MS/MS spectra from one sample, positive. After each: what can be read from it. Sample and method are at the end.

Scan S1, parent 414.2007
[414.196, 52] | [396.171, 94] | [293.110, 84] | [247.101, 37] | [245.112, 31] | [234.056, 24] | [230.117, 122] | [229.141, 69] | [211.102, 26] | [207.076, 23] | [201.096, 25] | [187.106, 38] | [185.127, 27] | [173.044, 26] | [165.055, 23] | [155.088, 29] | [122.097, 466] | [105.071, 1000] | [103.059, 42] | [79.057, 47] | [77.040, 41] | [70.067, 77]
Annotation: By mass alone: 122.097 C8H12N+, 105.071 C8H9+. tR 2.7 min.

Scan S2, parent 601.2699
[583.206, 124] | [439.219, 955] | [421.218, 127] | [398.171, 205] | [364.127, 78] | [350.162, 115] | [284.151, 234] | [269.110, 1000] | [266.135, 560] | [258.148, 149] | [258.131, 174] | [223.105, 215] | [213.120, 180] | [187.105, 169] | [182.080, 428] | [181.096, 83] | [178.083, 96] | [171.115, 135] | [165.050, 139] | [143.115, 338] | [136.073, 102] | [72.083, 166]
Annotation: Neutral losses: C6H10O5 to 439.219. tR 2.6 min.

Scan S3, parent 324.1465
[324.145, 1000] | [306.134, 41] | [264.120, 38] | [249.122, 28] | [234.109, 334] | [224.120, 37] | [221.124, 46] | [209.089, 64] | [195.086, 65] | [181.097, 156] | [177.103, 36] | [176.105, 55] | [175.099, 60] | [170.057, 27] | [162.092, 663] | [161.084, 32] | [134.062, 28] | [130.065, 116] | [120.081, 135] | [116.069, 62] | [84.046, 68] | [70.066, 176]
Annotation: By mass alone: 130.065 C9H8N+, 120.081 C8H10N+, 70.066 C4H8N+. tR 2.6 min.

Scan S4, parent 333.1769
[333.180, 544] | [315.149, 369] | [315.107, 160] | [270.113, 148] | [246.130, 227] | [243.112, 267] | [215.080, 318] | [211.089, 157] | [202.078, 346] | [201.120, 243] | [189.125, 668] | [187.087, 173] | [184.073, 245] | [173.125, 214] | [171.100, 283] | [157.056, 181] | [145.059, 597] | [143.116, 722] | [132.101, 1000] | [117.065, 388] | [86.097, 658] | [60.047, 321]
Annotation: By mass alone: 117.065 C4H9N2O2+, 86.097 C5H12N+. tR 2.6 min.

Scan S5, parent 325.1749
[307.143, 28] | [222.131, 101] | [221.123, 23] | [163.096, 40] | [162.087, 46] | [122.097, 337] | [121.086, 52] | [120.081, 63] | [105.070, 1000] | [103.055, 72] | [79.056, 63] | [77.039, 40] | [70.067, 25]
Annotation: Formula candidates: C16H25N2O5+, score 0.25. Neutral losses: C8H13NO5 to 122.097. By mass alone: 122.097 C8H12N+, 121.086 C5H13O3+, 120.081 C8H10N+, 105.070 C8H9+, 103.055 C8H7+. tR 2.7 min.

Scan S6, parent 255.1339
[237.126, 106] | [209.138, 67] | [209.038, 120] | [207.087, 79] | [197.097, 77] | [192.104, 83] | [191.112, 102] | [174.087, 121] | [157.074, 86] | [146.098, 166] | [134.093, 1000] | [133.077, 149] <C8H9N2+ loss of C4H10O4> | [132.077, 79] | [122.059, 76] | [121.074, 71] | [119.070, 70] <C5H11O3+ loss of C7H8N2O> | [106.068, 152] | [84.081, 353] <C5H10N+ loss of C7H9NO4> | [80.050, 127] <C5H6N+ loss of C7H13NO4> | [79.052, 70] | [77.041, 89] | [56.054, 110]
Annotation: Ion formula probably C12H19N2O4+. tR 2.6 min.

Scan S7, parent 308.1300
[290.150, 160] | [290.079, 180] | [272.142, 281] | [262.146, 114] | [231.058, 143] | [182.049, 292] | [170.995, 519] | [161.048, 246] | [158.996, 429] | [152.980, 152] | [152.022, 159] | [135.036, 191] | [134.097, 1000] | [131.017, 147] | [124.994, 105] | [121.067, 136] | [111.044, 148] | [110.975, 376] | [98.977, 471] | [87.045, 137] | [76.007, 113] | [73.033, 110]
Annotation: By mass alone: 134.097 C9H12N+, 87.045 C4H7O2+. tR 2.6 min.

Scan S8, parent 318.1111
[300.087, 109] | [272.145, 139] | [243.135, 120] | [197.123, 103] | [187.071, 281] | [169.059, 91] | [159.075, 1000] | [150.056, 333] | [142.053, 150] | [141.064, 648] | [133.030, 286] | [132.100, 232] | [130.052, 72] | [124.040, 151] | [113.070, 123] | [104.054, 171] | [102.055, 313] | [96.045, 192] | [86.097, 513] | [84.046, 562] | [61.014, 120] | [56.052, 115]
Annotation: By mass alone: 102.055 C4H8NO2+, 96.045 C5H6NO+, 86.097 C5H12N+, 84.046 C4H6NO+. tR 2.7 min.

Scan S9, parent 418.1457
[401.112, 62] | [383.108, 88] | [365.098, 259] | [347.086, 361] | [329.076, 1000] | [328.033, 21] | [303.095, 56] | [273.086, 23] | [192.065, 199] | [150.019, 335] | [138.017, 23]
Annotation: Formula candidates: C16H24N3O10+, score 0.31. tR 2.7 min.

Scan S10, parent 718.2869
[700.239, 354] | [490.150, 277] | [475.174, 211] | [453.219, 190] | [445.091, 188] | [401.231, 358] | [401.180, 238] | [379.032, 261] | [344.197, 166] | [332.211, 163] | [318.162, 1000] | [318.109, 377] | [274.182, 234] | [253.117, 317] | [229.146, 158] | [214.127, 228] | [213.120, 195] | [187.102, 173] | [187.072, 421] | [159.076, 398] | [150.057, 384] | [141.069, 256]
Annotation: By mass alone: 159.076 C6H11N2O3+. tR 2.7 min.

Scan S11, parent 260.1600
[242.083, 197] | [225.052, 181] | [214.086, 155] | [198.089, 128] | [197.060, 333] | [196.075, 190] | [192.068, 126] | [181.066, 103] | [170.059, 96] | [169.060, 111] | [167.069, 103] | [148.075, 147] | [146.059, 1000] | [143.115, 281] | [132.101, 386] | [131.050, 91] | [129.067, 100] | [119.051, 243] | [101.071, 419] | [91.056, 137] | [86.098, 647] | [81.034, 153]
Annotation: Ion formula probably C11H22N3O4+. This scan alone may not settle the call. tR 2.7 min.

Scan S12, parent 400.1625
[400.160, 1000] <precursor> | [382.203, 160] | [382.132, 104] | [364.158, 109] | [354.140, 123] | [316.135, 350] | [247.098, 103] | [245.094, 128] | [245.088, 179] <C8H13N4O5+ loss of C11H9N> | [230.110, 149] | [203.085, 332] <C16H11+ loss of C3H11N5O5> | [195.073, 132] <C4H11N4O5+> | [175.086, 114] <C10H11N2O+> | [171.109, 139] | [157.077, 134] | [156.076, 484] <C6H10N3O2+> | [147.043, 134] <C7H5N3O+•> | [143.117, 215] <C7H15N2O+> | [130.067, 182] | [110.071, 411] <C5H8N3+> | [91.055, 179] <C7H7+> | [70.068, 171]
Annotation: Ion formula probably C19H22N5O5+. This scan alone may not settle the call. tR 2.6 min.

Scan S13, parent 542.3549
[542.355, 70] <precursor> | [524.228, 60] | [488.213, 37] | [458.175, 52] | [380.112, 29] | [352.179, 35] | [327.178, 31] | [325.157, 20] | [314.209, 219] | [298.183, 26] | [229.154, 1000] <C11H21N2O3+> | [213.119, 106] <C5H17N4O5+> | [199.142, 132] | [199.109, 21] | [183.149, 20] | [171.149, 190] <C9H19N2O+> | [159.079, 50] | [116.071, 122] <C5H10NO2+> | [86.098, 21] | [72.084, 49] | [70.067, 159]
Annotation: C26H48N5O7+; most likely C26H47N5O7 as [M+H]+. No structure assigned. tR 2.7 min.
Chance of each structure for C26H47N5O7 [M+H]+: 0.05 CCC(C)C(NC(=O)C1CCCN1C(=O)C(NC(=O)C(NC(=O)C(N)C(C)O)C(C)CC)C(C)C)C(=O)O (in silico) | 0.04 CCC(C)C(NC(=O)C1CCCN1C(=O)C(NC(=O)C(NC(=O)C(N)CC(C)C)C(C)O)C(C)C)C(=O)O (in silico) | 0.03 CCCC(O)CC(=O)NC(CCN)C(=O)NC(C(=O)N1CCCC1C(=O)NC(C(=O)O)C(C)CC)C(C)C (in silico) | 0.88 something else

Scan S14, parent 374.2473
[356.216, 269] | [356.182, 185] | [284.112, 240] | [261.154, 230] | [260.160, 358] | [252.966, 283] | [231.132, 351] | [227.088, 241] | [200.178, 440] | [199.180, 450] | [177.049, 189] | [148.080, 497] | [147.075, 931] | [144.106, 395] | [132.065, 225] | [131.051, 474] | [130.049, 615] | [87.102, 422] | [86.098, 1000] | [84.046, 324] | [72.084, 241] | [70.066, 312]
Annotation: Composition C17H33N4O5+; not identified further. The selected precursor is its M+1 isotope peak. tR 2.6 min.

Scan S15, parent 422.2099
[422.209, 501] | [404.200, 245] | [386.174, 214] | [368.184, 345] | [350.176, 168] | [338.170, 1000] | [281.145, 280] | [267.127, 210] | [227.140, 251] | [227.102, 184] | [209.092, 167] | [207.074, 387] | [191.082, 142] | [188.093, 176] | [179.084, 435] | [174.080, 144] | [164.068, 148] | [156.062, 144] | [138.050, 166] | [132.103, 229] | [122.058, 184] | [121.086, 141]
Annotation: Neutral losses: H2O to 404.200. By mass alone: 132.103 C6H14NO2+, 121.086 C5H13O3+. tR 2.6 min.

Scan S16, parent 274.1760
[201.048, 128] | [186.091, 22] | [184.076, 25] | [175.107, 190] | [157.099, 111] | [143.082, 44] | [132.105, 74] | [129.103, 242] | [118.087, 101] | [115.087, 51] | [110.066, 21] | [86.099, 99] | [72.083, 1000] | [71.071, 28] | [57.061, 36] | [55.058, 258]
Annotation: Composition C12H24N3O4+; not identified further. This scan alone may not settle the call. Much of the strong signal is not assigned to this ion. tR 2.7 min.

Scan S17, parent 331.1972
[297.145, 138] | [268.160, 195] | [243.140, 122] | [242.150, 166] <C11H20N3O3+ loss of C3H7NO2> | [232.128, 423] <C9H18N3O4+ loss of C5H9NO> | [215.100, 378] | [214.117, 472] | [200.102, 162] <C8H14N3O3+ loss of C6H13NO2> | [198.075, 662] | [197.093, 233] <C9H13N2O3+ loss of C5H14N2O2> | [186.123, 204] <C8H16N3O2+ loss of C6H11NO3> | [183.076, 239] <C8H11N2O3+ loss of C6H16N2O2> | [173.092, 304] <C7H13N2O3+ loss of C7H14N2O2> | [169.096, 399] | [166.050, 232] <C8H8NO3+ loss of C6H19N3O2> | [152.069, 586] | [141.098, 142] | [127.086, 296] <C6H11N2O+> | [89.071, 215] <C3H9N2O+> | [84.046, 134] | [72.082, 1000] | [55.059, 166]
Annotation: C14H27N4O5+; most likely C14H26N4O5 as [M+H]+. No structure assigned. tR 2.7 min.
Chance of each structure for C14H26N4O5 [M+H]+: 0.34 Val-Asn-Val, CC(C)C(N)C(=O)NC(CC(N)=O)C(=O)NC(C(=O)O)C(C)C | 0.66 something else

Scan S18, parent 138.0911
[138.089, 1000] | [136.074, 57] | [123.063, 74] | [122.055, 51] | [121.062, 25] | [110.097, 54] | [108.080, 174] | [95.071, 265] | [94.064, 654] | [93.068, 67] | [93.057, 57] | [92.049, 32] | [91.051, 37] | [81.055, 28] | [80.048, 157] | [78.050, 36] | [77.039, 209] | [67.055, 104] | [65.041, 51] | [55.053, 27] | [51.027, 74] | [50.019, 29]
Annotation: Neutral losses: CH2O to 108.080. By mass alone: 110.097 C7H12N+, 77.039 C6H5+, 67.055 C5H7+. tR 2.6 min.

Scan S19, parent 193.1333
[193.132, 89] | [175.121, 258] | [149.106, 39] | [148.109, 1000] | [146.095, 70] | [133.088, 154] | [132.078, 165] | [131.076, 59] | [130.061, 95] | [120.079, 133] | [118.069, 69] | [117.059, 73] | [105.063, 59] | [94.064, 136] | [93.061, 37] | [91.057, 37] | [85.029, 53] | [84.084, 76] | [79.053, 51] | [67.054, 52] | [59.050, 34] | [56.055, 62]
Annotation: C11H17N2O+; most likely C11H16N2O as [M+H]+. No structure assigned. Much of the strong signal is not assigned to this ion. tR 2.6 min.

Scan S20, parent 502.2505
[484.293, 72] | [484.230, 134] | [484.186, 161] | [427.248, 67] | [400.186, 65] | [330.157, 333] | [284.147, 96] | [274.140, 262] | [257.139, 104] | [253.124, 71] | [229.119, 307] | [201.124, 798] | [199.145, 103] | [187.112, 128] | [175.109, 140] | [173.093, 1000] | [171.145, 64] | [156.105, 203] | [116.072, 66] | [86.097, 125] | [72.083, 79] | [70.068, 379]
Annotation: By mass alone: 86.097 C5H12N+. tR 2.6 min.

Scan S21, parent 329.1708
[311.158, 232] <C15H23N2O5+ loss of H2O> | [293.147, 171] | [275.139, 304] <C15H19N2O3+ loss of 3 H2O> | [257.129, 124] <C15H17N2O2+ loss of H8O4> | [247.144, 71] <C14H19N2O2+ loss of CH6O4> | [245.129, 1000] <C14H17N2O2+ loss of CH8O4> | [229.133, 150] <C14H17N2O+ loss of CH8O5> | [217.132, 209] | [180.100, 105] | [167.118, 95] <C9H15N2O+ loss of C6H10O5> | [162.092, 60] <C10H12NO+ loss of C5H13NO5> | [150.091, 409] <C9H12NO+ loss of C6H13NO5> | [148.075, 203] <C9H10NO+ loss of C6H15NO5> | [138.055, 72] <C7H8NO2+ loss of C8H17NO4> | [134.094, 127] | [132.081, 56] <C9H10N+ loss of C6H15NO6> | [122.097, 289] <C8H12N+> | [120.081, 386] <C8H10N+> | [114.091, 49] <C6H12NO+> | [108.044, 182] <C6H6NO+> | [84.082, 58] <C5H10N+> | [80.051, 141]
Annotation: C15H25N2O6+; most likely C15H24N2O6 as [M+H]+. No structure assigned. Likely class: Organooxygen compounds. tR 2.6 min.
Chance of each structure for C15H24N2O6 [M+H]+: 0.12 O=Cc1cccn1CCCCNCC(=O)C(O)C(O)C(O)CO (in silico) | 0.88 something else

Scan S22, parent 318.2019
[272.137, 40] | [201.123, 131] <C9H17N2O3+ loss of C5H11NO2> | [173.128, 1000] <C8H17N2O2+ loss of C6H11NO3> | [172.095, 39] | [168.117, 30] | [157.098, 31] | [147.076, 73] <C5H11N2O3+ loss of C9H17NO2> | [144.101, 137] <C7H14NO2+ loss of C7H14N2O3> | [141.068, 61] | [130.050, 102] <C5H8NO3+ loss of C9H20N2O2> | [129.104, 60] | [128.107, 151] <C7H14NO+ loss of C7H14N2O4> | [125.044, 43] <C3H9O5+ loss of C11H19N3> | [116.071, 32] | [110.096, 59] <C7H12N+> | [101.071, 107] <C4H9N2O+> | [84.045, 119] <C4H6NO+> | [74.061, 107] <C3H8NO+> | [72.082, 328] | [70.067, 32] | [56.052, 62] | [55.056, 55]
Annotation: [M+H]+ of C14H27N3O5; a weak lead is Thr-Val-Val, CC(C)C(NC(=O)C(NC(=O)C(N)C(C)O)C(C)C)C(=O)O or something close to it. Likely class: Polypeptides. tR 2.6 min.
Chance of each structure for C14H27N3O5 [M+H]+: 0.55 Thr-Val-Val, CC(C)C(NC(=O)C(NC(=O)C(N)C(C)O)C(C)C)C(=O)O | 0.45 something else

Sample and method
Source given for the study: vinegar
Instrument: Agilent 5977B,  TripleTOF5600
This injection: material: commercial vinegar
Study: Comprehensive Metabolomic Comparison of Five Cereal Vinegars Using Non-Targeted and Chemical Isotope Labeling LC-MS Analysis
